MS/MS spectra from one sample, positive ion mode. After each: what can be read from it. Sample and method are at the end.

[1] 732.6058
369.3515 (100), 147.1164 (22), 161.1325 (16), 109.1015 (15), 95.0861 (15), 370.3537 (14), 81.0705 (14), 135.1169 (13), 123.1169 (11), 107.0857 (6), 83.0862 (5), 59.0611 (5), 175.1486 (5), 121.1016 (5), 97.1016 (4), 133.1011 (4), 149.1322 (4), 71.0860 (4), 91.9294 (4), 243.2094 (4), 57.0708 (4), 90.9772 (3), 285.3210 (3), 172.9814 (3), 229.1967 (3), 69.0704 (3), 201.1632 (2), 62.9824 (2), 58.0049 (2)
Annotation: Fragments with one fitting formula: 161.1325 C12H17+, 135.1169 C10H15+, 123.1169 C9H15+, 109.1015 C8H13+, 107.0857 C8H11+, 95.0861 C7H11+, 83.0862 C6H11+, 81.0705 C6H9+. Retention time: 824 s.

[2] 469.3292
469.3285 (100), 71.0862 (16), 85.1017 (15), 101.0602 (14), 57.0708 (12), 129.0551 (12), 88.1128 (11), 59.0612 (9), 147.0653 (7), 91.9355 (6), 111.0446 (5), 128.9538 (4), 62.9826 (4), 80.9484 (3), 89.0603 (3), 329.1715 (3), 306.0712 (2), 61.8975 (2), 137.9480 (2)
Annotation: Ion formula probably C28H46NaO4+. This ion alone may not settle the call. Confidence 0.51. Retention time: 829 s.
Peak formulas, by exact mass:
57.0708 = C4H9+
71.0862 = C5H11+
85.1017 = C6H13+
101.0602 = C5H9O2+
111.0446 = C6H7O2+
129.0551 = C6H9O3+
147.0653 = C6H11O4+
329.1715 = C18H26NaO4+
469.3285 = precursor

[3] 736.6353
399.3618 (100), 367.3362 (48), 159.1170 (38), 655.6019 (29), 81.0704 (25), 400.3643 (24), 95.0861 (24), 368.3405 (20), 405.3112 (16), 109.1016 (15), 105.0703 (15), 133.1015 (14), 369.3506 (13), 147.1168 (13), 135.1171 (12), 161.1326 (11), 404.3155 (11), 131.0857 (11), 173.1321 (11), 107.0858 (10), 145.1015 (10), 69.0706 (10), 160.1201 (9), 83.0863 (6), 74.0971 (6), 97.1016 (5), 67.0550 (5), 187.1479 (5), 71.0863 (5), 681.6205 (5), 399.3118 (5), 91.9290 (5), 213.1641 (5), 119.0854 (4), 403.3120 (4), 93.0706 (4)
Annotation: Fragments with one fitting formula: 161.1326 C12H17+, 159.1170 C12H15+, 147.1168 C11H15+, 145.1015 C11H13+, 135.1171 C10H15+, 133.1015 C10H13+, 131.0857 C10H11+, 109.1016 C8H13+, 107.0858 C8H11+, 105.0703 C8H9+, 97.1016 C7H13+, 95.0861 C7H11+, 83.0863 C6H11+, 81.0704 C6H9+, 74.0971 C4H12N+, 71.0863 C5H11+, 69.0706 C5H9+, 67.0550 C5H7+. Retention time: 801 s.

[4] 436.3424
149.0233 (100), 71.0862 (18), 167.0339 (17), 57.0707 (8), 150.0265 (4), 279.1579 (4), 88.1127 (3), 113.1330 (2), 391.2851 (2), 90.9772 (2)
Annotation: Ion C26H46NO4+, likely [M+NH4]+ of C26H42O4; structure open. Class: Benzene and substituted derivatives. Confidence 0.93. Retention time: 812 s.
Ranked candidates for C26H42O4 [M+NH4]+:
Dinonyl phthalate, CCCCCCCCCOC(=O)c1ccccc1C(=O)OCCCCCCCCC, p=11%
Octyl decyl phthalate, CCCCCCCCCCOC(=O)c1ccccc1C(=O)OCCCCCCCC, p=5%
1-O-heptyl 2-O-undecyl benzene-1,2-dicarboxylate, CCCCCCCCCCCOC(=O)c1ccccc1C(=O)OCCCCCCC, p=4%
bis(2-ethylheptyl) benzene-1,2-dicarboxylate, CCCCCC(CC)COC(=O)c1ccccc1C(=O)OCC(CC)CCCCC, p=3%
other, p=77%
Peak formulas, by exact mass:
57.0707 = C4H9+
71.0862 = C5H11+
149.0233 = C8H5O3+
167.0339 = C8H7O4+

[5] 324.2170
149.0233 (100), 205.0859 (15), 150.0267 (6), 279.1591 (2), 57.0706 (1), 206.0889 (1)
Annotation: [M+NH4]+ of C18H26O4; a weak lead is 2-O-(3-methylbutyl) 1-O-pentyl benzene-1,2-dicarboxylate, CCCCCOC(=O)c1ccccc1C(=O)OCCC(C)C or something close to it. Class: Benzene and substituted derivatives. Confidence 0.51. Retention time: 813 s.
Peak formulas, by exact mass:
149.0233 = C8H5O3+

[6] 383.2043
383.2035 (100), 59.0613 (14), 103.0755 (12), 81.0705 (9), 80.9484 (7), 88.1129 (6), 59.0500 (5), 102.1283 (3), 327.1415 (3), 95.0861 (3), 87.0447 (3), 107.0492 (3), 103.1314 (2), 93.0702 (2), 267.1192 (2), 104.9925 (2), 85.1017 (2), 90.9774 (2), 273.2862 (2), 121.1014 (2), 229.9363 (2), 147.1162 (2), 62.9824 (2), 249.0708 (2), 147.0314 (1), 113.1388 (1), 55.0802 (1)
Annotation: Ion formula probably C18H32NaO7+. Confidence 0.72. Retention time: 810 s.
Peak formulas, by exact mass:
59.0500 = C3H7O+
81.0705 = C6H9+
85.1017 = C6H13+
87.0447 = C4H7O2+
93.0702 = C7H9+
95.0861 = C7H11+
103.0755 = C5H11O2+
107.0492 = C7H7O+
121.1014 = C9H13+
147.1162 = C11H15+
267.1192 = C12H20NaO5+
327.1415 = C14H24NaO7+
383.2035 = precursor

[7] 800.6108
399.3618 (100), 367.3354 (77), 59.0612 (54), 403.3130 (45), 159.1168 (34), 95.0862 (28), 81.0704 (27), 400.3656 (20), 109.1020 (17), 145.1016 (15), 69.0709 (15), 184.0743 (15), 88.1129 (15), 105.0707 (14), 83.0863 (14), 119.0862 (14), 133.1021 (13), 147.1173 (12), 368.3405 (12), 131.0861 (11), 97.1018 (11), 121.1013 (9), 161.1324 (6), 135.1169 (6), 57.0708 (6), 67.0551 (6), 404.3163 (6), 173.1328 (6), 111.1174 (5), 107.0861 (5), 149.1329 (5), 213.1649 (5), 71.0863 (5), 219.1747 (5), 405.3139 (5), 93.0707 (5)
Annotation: Fragments with one fitting formula: 173.1328 C13H17+, 161.1324 C12H17+, 159.1168 C12H15+, 149.1329 C11H17+, 147.1173 C11H15+, 145.1016 C11H13+, 135.1169 C10H15+, 133.1021 C10H13+, 131.0861 C10H11+, 121.1013 C9H13+, 119.0862 C9H11+, 111.1174 C8H15+, 109.1020 C8H13+, 107.0861 C8H11+, 105.0707 C8H9+, 97.1018 C7H13+, 95.0862 C7H11+, 88.1129 C5H14N+, 83.0863 C6H11+, 81.0704 C6H9+, 71.0863 C5H11+, 69.0709 C5H9+, 67.0551 C5H7+, 59.0612 C2H7N2+, 57.0708 C4H9+. Retention time: 807 s.

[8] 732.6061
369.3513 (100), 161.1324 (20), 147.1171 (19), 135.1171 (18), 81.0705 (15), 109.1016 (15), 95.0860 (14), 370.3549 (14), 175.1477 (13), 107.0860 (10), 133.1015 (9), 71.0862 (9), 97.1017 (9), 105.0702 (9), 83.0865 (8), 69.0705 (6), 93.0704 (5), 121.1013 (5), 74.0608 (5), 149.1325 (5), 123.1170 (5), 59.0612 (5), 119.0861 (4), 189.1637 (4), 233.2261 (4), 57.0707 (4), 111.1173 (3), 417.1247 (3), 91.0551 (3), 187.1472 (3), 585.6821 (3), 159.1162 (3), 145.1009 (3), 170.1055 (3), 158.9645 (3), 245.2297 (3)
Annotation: Fragments with one fitting formula: 161.1324 C12H17+, 147.1171 C11H15+, 135.1171 C10H15+, 133.1015 C10H13+, 121.1013 C9H13+, 109.1016 C8H13+, 107.0860 C8H11+, 105.0702 C8H9+, 97.1017 C7H13+, 95.0860 C7H11+, 93.0704 C7H9+, 83.0865 C6H11+, 81.0705 C6H9+, 74.0608 C3H8NO+, 71.0862 C5H11+, 69.0705 C5H9+. Formula candidates: C52H78NO+, score 0.10. Retention time: 810 s.

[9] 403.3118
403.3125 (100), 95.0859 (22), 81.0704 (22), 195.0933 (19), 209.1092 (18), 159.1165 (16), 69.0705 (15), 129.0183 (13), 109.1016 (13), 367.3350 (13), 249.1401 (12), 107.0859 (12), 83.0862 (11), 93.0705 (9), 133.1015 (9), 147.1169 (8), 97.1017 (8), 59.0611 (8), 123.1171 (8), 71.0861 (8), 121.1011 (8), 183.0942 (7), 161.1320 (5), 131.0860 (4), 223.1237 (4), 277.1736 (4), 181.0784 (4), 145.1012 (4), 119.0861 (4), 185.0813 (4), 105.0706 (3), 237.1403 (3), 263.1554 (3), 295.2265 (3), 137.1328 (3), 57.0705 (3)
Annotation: Neutral losses: HCl to 367.3350. Fragments with one fitting formula: 147.1169 C11H15+, 145.1012 C11H13+, 137.1328 C10H17+, 133.1015 C10H13+, 131.0860 C10H11+, 123.1171 C9H15+, 121.1011 C9H13+, 119.0861 C9H11+, 109.1016 C8H13+, 107.0859 C8H11+, 105.0706 C8H9+, 97.1017 C7H13+, 95.0859 C7H11+, 93.0705 C7H9+, 83.0862 C6H11+, 81.0704 C6H9+, 71.0861 C5H11+, 69.0705 C5H9+, 59.0611 C2H7N2+, 57.0705 C4H9+. Retention time: 806 s.

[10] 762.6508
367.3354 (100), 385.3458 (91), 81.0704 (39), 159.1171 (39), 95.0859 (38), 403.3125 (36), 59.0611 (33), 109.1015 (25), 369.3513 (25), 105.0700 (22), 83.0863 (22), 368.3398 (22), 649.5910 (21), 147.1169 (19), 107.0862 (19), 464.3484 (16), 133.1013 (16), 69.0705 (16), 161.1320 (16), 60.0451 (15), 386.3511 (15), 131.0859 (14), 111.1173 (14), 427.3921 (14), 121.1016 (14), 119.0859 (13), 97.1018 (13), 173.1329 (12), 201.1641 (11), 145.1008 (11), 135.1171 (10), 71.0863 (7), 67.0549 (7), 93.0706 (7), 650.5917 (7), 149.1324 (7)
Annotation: Fragments with one fitting formula: 173.1329 C13H17+, 159.1171 C12H15+, 149.1324 C11H17+, 147.1169 C11H15+, 135.1171 C10H15+, 133.1013 C10H13+, 131.0859 C10H11+, 121.1016 C9H13+, 119.0859 C9H11+, 111.1173 C8H15+, 109.1015 C8H13+, 107.0862 C8H11+, 105.0700 C8H9+, 97.1018 C7H13+, 95.0859 C7H11+, 93.0706 C7H9+, 83.0863 C6H11+, 81.0704 C6H9+, 71.0863 C5H11+, 69.0705 C5H9+, 67.0549 C5H7+, 60.0451 C2H6NO+, 59.0611 C2H7N2+. Retention time: 816 s.

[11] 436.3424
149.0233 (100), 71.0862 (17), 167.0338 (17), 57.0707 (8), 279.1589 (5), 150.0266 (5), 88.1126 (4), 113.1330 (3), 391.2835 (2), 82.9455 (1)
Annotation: Ion C26H46NO4+, likely [M+NH4]+ of C26H42O4; structure open. Class: Benzene and substituted derivatives. Confidence 0.93. Retention time: 830 s.
Ranked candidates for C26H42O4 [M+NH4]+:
Dinonyl phthalate, CCCCCCCCCOC(=O)c1ccccc1C(=O)OCCCCCCCCC, p=11%
Octyl decyl phthalate, CCCCCCCCCCOC(=O)c1ccccc1C(=O)OCCCCCCCC, p=5%
1-O-heptyl 2-O-undecyl benzene-1,2-dicarboxylate, CCCCCCCCCCCOC(=O)c1ccccc1C(=O)OCCCCCCC, p=4%
bis(2-ethylheptyl) benzene-1,2-dicarboxylate, CCCCCC(CC)COC(=O)c1ccccc1C(=O)OCC(CC)CCCCC, p=3%
other, p=77%
Peak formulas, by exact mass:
57.0707 = C4H9+
71.0862 = C5H11+
149.0233 = C8H5O3+
167.0338 = C8H7O4+
279.1589 = C16H23O4+

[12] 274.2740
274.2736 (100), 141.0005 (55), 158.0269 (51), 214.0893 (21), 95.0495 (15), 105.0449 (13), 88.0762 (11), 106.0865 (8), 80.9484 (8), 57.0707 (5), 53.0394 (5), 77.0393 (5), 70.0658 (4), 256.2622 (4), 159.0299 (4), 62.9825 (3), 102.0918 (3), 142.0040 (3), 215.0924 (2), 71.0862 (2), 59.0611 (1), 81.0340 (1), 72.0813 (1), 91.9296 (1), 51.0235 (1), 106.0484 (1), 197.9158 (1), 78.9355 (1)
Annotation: Composition C16H36NO2+; not identified further. Some main peaks are unassigned, so the spectrum may be mixed. Retention time: 824 s.

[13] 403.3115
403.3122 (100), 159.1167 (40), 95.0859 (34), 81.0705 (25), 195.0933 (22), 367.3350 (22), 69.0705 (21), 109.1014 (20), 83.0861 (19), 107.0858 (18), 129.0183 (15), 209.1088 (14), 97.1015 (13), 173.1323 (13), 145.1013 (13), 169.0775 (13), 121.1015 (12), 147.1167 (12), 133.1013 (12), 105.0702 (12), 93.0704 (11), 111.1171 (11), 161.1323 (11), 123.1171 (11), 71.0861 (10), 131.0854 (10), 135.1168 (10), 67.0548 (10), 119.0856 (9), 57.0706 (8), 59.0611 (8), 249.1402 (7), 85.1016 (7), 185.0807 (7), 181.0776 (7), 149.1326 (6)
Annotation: Neutral losses: HCl to 367.3350. Fragments with one fitting formula: 161.1323 C12H17+, 159.1167 C12H15+, 149.1326 C11H17+, 147.1167 C11H15+, 145.1013 C11H13+, 135.1168 C10H15+, 133.1013 C10H13+, 131.0854 C10H11+, 123.1171 C9H15+, 121.1015 C9H13+, 119.0856 C9H11+, 111.1171 C8H15+, 109.1014 C8H13+, 107.0858 C8H11+, 105.0702 C8H9+, 97.1015 C7H13+, 95.0859 C7H11+, 93.0704 C7H9+, 85.1016 C6H13+, 83.0861 C6H11+, 81.0705 C6H9+, 71.0861 C5H11+, 69.0705 C5H9+, 67.0548 C5H7+, 59.0611 C2H7N2+, 57.0706 C4H9+. Formula candidates: C28H39N2+, score 0.10. Retention time: 815 s.

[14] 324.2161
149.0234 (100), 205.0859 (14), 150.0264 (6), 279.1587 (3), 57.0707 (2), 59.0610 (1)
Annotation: [M+NH4]+ of C18H26O4; a weak lead is 2-O-(3-methylbutyl) 1-O-pentyl benzene-1,2-dicarboxylate, CCCCCOC(=O)c1ccccc1C(=O)OCCC(C)C or something close to it. Class: Benzene and substituted derivatives. Confidence 0.51. Retention time: 803 s.
Peak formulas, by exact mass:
149.0234 = C8H5O3+

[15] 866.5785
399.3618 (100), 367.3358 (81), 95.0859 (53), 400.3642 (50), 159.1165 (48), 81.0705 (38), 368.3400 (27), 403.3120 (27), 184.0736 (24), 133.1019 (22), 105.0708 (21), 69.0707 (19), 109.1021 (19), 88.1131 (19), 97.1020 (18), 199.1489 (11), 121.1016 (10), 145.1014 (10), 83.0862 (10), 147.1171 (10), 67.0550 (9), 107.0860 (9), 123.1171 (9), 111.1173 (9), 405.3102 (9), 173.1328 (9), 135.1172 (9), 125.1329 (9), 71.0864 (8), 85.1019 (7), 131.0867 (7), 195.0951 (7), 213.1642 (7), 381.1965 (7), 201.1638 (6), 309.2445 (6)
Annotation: Fragments with one fitting formula: 173.1328 C13H17+, 147.1171 C11H15+, 145.1014 C11H13+, 135.1172 C10H15+, 133.1019 C10H13+, 131.0867 C10H11+, 125.1329 C9H17+, 123.1171 C9H15+, 121.1016 C9H13+, 111.1173 C8H15+, 109.1021 C8H13+, 107.0860 C8H11+, 105.0708 C8H9+, 97.1020 C7H13+, 95.0859 C7H11+, 88.1131 C5H14N+, 85.1019 C6H13+, 83.0862 C6H11+, 81.0705 C6H9+, 71.0864 C5H11+, 69.0707 C5H9+, 67.0550 C5H7+. Retention time: 812 s.

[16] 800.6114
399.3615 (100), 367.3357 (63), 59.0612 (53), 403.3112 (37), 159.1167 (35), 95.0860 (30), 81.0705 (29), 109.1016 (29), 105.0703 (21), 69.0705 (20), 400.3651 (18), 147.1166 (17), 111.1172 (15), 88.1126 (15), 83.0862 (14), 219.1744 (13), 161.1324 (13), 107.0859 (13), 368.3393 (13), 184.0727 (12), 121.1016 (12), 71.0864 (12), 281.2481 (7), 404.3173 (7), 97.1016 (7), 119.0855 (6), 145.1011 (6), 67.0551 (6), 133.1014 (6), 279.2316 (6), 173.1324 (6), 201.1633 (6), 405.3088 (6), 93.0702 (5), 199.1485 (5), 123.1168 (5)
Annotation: Fragments with one fitting formula: 173.1324 C13H17+, 161.1324 C12H17+, 159.1167 C12H15+, 147.1166 C11H15+, 145.1011 C11H13+, 133.1014 C10H13+, 123.1168 C9H15+, 121.1016 C9H13+, 119.0855 C9H11+, 111.1172 C8H15+, 109.1016 C8H13+, 107.0859 C8H11+, 105.0703 C8H9+, 97.1016 C7H13+, 95.0860 C7H11+, 93.0702 C7H9+, 88.1126 C5H14N+, 83.0862 C6H11+, 81.0705 C6H9+, 71.0864 C5H11+, 69.0705 C5H9+, 67.0551 C5H7+, 59.0612 C2H7N2+. Retention time: 819 s.

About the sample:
Species: Homo sapiens
Preparation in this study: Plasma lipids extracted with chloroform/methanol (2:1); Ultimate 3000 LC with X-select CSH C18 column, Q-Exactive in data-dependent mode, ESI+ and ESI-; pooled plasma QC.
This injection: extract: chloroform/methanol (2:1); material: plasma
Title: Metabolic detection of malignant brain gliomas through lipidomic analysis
